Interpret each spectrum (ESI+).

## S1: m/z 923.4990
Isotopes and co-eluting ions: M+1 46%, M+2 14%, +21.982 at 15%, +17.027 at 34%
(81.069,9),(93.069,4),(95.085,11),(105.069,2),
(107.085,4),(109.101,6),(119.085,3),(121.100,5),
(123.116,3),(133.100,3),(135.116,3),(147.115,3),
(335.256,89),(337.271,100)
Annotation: Likely formula C45H80O15P2 ([M+H]+, ion C45H81O15P2+). Likely class: Glycerophospholipids. tR 7.4 min. Collision energy 27.
Candidates for C45H80O15P2 [M+H]+, with the chance of each: CCC=CC=CC=CCCCCCCCCCC(=O)OCC(O)COP(=O)(O)OCC(O)COP(=O)(O)OCC(O)COC(=O)CCCCCCCCC=CC=CCCCCC 0.30 | none of these 0.70
Fragment ions: 81.069 = C6H9+ | 93.069 = C7H9+ | 95.085 = C7H11+ | 107.085 = C8H11+ | 109.101 = C8H13+ | 121.100 = C9H13+ | 335.256 = C21H35O3+ | 337.271 = C21H37O3+

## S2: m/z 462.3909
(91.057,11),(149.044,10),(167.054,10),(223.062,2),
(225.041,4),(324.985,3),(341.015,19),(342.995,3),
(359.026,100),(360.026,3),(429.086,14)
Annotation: Likely siloxane background ion. The spectrum may be mixed. tR 7.4 min. Collision energy 27.

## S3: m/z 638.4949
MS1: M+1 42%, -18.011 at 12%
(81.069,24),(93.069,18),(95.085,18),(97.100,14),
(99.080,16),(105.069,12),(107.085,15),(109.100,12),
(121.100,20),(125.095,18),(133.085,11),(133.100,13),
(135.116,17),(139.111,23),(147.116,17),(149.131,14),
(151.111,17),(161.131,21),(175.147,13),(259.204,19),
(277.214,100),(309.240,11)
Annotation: Likely formula C37H64O7 ([M+NH4]+, ion C37H68NO7+). tR 7.4 min. Collision energy 27.
Candidates for C37H64O7 [M+NH4]+, with the chance of each: CCCCCC1OC1CC=CCCCCCCCC(=O)OCOC(=O)CCCCCCCC1OC1CC1OC1CCCCC (in silico) 0.13 | CCCCCC=CCC1OC1CCCCCCCC(=O)OCOC(=O)CCCCCCCC1OC1CC1OC1CCCCC (in silico) 0.05 | none of these 0.82
Fragment ions: 81.069 = C6H9+ | 93.069 = C7H9+ | 95.085 = C7H11+ | 97.100 = C7H13+ | 99.080 = C6H11O+ | 105.069 = C8H9+ | 107.085 = C8H11+ | 109.100 = C8H13+ | 121.100 = C9H13+ | 125.095 = C8H13O+ | 133.100 = C10H13+ | 135.116 = C10H15+ | 139.111 = C9H15O+ | 147.116 = C11H15+ | 149.131 = C11H17+ | 151.111 = C10H15O+ | 161.131 = C12H17+ | 175.147 = C13H19+ | 259.204 = C18H27O+ | 277.214 = C18H29O2+ | 309.240 = C19H33O3+

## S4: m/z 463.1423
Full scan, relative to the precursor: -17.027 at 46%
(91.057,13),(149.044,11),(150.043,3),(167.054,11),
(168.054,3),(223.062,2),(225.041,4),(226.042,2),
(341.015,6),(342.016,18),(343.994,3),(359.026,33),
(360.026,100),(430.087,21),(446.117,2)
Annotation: Likely siloxane background ion. A better scan would help confirm this. tR 7.4 min. Collision energy 27.

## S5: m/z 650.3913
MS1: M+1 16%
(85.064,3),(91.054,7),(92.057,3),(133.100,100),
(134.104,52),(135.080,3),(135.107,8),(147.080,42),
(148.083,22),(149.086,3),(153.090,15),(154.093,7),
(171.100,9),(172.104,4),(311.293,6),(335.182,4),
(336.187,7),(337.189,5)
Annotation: Fragments with one fitting formula: 133.100 C10H13+, 91.054 C7H7+. Formula: undetermined. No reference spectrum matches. tR 7.5 min. Collision energy 27.

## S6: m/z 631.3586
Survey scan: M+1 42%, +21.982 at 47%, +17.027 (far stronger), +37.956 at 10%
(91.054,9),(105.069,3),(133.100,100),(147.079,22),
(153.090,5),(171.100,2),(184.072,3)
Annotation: Fragments with one fitting formula: 133.100 C10H13+, 91.054 C7H7+. Formula candidates: C32H56O10P+ (score 0.15, explains 97%). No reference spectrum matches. tR 7.5 min. Collision energy 27.

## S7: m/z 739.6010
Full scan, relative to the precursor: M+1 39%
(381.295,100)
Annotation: Best ion formula, uncertain: C42H84NaO8+. A better scan would help confirm this. tR 7.5 min. Collision energy 27.
Fragment ions: 381.295 = C21H42NaO4+

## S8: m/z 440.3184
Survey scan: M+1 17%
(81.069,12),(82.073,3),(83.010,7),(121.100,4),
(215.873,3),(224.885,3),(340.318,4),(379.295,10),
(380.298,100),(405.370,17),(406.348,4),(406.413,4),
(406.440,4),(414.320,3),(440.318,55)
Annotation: Best ion formula, uncertain: C27H44NaO3+. What was isolated is the M+1 isotope of that ion. tR 7.5 min. Collision energy 27.

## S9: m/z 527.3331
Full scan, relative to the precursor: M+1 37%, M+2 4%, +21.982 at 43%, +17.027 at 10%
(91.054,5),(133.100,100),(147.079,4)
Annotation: Likely formula C32H46O6 ([M+H]+, ion C32H47O6+). tR 7.5 min. Collision energy 27.
Fragment ions: 91.054 = C7H7+ | 133.100 = C10H13+ | 147.079 = C10H11O+

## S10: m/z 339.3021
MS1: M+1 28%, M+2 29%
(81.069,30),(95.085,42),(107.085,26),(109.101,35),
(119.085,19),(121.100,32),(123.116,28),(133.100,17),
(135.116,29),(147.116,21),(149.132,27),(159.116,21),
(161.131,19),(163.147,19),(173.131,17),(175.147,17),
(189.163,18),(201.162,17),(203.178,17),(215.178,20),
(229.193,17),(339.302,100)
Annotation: Best ion formula, uncertain: C25H39+. tR 7.5 min. Collision energy 27.
Candidates for C25H42O2 [M+H-2H2O]+, with the chance of each: CC(=CCCC(C)C1CCC2(C)CC3(O)C(C)CCC3C(C)=CCC12)CO 0.11 | CC(=CCCC(C)C1(O)CCC(C)=CCC=C(C)CCC=C(C)CC1)CO 0.04 | none of these 0.85
Fragment ions: 81.069 = C6H9+ | 95.085 = C7H11+ | 107.085 = C8H11+ | 109.101 = C8H13+ | 119.085 = C9H11+ | 121.100 = C9H13+ | 123.116 = C9H15+ | 133.100 = C10H13+ | 135.116 = C10H15+ | 147.116 = C11H15+ loss of C14H24 | 149.132 = C11H17+ loss of C14H22 | 159.116 = C12H15+ loss of C13H24 | 161.131 = C12H17+ loss of C13H22 | 163.147 = C12H19+ loss of C13H20 | 173.131 = C13H17+ loss of C12H22 | 175.147 = C13H19+ loss of C12H20 | 189.163 = C14H21+ loss of C11H18 | 201.162 = C15H21+ loss of C10H18 | 203.178 = C15H23+ loss of C10H16 | 215.178 = C16H23+ loss of C9H16 | 229.193 = C17H25+ loss of C8H14 | 339.302 = precursor

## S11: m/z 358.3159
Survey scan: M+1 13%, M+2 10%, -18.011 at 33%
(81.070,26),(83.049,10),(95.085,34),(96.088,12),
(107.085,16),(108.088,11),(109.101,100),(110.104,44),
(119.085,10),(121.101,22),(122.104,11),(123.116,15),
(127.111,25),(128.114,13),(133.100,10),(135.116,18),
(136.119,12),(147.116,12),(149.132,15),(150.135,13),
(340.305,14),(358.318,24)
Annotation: Ion formula C25H41O+; adduct and structure open. What was isolated is the M+1 isotope of that ion. tR 7.5 min. Collision energy 27.

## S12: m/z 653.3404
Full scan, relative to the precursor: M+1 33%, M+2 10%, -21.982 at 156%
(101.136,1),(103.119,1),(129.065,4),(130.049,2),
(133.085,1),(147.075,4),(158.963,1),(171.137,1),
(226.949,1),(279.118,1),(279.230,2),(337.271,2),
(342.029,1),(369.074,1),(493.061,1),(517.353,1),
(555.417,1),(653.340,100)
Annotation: Fragments with one fitting formula: 147.075 C5H11N2O3+, 130.049 C5H8NO3+, 129.065 C5H9N2O2+. Formula: undetermined. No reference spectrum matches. tR 7.5 min. Collision energy 27.

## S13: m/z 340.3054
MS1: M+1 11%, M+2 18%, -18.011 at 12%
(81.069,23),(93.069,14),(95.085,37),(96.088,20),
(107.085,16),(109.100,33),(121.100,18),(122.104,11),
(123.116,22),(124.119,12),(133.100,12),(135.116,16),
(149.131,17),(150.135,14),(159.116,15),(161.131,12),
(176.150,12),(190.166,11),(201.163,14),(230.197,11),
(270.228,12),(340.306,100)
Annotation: Fragments with one fitting formula: 135.116 C10H15+, 133.100 C10H13+, 123.116 C9H15+, 121.100 C9H13+, 109.100 C8H13+, 107.085 C8H11+, 95.085 C7H11+, 93.069 C7H9+, 81.069 C6H9+. Formula: undetermined. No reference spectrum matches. tR 7.5 min. Collision energy 27.

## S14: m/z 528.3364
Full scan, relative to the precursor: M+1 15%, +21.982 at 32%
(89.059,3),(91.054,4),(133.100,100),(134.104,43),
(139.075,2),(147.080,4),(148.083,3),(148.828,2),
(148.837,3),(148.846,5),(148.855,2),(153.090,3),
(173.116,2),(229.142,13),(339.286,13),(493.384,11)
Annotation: Best ion formula, uncertain: C32H47O6+. What was isolated is the M+1 isotope of that ion. tR 7.5 min. Collision energy 27.

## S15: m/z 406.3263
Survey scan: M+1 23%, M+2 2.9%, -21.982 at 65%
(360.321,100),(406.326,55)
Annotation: Best ion formula, uncertain: C23H45NNaO3+. A better scan would help confirm this. tR 7.5 min. Collision energy 27.
Candidates for C23H45NO3 [M+Na]+, with the chance of each: Serinolamide A, CCCCCCCCCCCCCC=CCCC(=O)N(C)C(CO)COC 0.09 | 11-(dodecanoylamino)undecanoic acid, CCCCCCCCCCCC(=O)NCCCCCCCCCCC(=O)O 0.03 | none of these 0.88
Fragment ions: 360.321 = C22H43NNaO+ loss of CH2O2 | 406.326 = precursor

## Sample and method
Organism or sample type: Helicoverpa armigera
Instrument: Thermo Fusion Tribrid Orbitrap
Treatment: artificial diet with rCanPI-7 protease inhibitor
Medium: artificial diet
Method: positive mode
Time: late response (48 h)
Material: whole larvae
This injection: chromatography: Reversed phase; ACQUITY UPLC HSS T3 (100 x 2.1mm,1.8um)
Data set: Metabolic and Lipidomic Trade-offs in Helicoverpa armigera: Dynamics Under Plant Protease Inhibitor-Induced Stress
